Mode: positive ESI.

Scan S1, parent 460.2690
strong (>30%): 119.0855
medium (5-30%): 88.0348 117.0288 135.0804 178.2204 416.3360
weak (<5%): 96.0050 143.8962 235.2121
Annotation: Ranked ion formulas (unconfirmed): C26H38NO6+, score 0.45. Low-mass fragments fit 135.0804 C9H11O+, 119.0855 C9H11+. Retention time: 5.3 min.

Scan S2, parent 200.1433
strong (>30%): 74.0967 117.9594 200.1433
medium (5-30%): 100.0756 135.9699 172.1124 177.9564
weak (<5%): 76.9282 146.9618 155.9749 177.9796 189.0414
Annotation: Composition C14H18N+; not identified further. Another ion of the same compound would help confirm this. Retention time: 5.6 min.

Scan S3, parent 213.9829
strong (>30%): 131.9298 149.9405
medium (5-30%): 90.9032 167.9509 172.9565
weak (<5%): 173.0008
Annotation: Likely inorganic or metal-containing ion. Retention time: 6.0 min.

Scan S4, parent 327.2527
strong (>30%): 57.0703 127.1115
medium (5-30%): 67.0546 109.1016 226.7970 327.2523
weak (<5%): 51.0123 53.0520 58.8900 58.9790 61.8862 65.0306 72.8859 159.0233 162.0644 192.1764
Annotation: Ion formula probably C19H35O4+. Retention time: 7.6 min.
Peaks: m/z 57.0703 C4H9+ | m/z 67.0546 C5H7+ | m/z 109.1016 C8H13+ | m/z 127.1115 C8H15O+ | m/z 327.2523 C19H35O4+ precursor

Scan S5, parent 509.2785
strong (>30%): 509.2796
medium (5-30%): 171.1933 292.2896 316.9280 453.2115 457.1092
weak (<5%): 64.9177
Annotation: Composition C29H43NaO4P+; not identified further. Another ion of the same compound would help confirm this. Retention time: 7.6 min.

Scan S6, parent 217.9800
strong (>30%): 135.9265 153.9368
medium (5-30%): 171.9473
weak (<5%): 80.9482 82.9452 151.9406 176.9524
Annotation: Likely inorganic or metal-containing ion. Retention time: 8.7 min.

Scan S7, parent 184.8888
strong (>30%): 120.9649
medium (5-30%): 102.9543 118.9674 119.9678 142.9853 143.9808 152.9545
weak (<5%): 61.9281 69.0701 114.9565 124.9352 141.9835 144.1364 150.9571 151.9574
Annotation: Likely inorganic or metal-containing ion. Retention time: 9.0 min.

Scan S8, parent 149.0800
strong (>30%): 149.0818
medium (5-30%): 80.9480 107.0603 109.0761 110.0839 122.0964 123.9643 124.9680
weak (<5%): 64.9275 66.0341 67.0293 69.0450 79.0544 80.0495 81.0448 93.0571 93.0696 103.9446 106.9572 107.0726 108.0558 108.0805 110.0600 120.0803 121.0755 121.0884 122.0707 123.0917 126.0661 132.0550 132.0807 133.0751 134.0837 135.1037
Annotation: Low-mass fragments fit 122.0707 C6H8N3+, 121.0755 C7H9N2+, 80.0495 C5H6N+, 67.0293 C3H3N2+, 66.0341 C4H4N+. Retention time: 11.8 min.

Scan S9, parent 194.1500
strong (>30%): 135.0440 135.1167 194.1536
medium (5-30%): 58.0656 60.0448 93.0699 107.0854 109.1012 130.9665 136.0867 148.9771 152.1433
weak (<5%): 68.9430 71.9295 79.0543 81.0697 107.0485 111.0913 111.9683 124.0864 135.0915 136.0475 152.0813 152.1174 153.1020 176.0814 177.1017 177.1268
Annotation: Low-mass fragments fit 60.0448 C2H6NO+, 58.0656 C3H8N+. Retention time: 11.8 min.

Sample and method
Organism or sample type: Rattus norvegicus
Acquired on: Q Exactive
Preparation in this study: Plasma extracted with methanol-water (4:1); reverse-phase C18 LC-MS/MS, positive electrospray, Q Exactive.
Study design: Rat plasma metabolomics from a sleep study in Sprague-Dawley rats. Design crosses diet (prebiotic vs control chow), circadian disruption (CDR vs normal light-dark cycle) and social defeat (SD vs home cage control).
Light cycle: normal light-dark
Strain: Sprague-Dawley
Material: blood plasma
Latitude and longitude as deposited: 40.10 N, 102.50 W
Method: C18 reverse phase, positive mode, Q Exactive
Time: day 60
Treatment: prebiotic diet
Extract: methanol-water (4:1)
Project: ONR Primary - Rat - plasma
Repository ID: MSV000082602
